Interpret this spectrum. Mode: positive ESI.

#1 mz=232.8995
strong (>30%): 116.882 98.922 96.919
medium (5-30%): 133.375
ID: Best ion formula, uncertain: C5Cl2NaO5+. Some main peaks are unassigned, so the spectrum may be mixed. It comes off at 80 s.

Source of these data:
Organism: Homo sapiens
MS platform: micrOTOF-Q II
Title: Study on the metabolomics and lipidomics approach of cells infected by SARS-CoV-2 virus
Tags: mass spectrometry, metabolomics, lipidomics, SARS-CoV-2
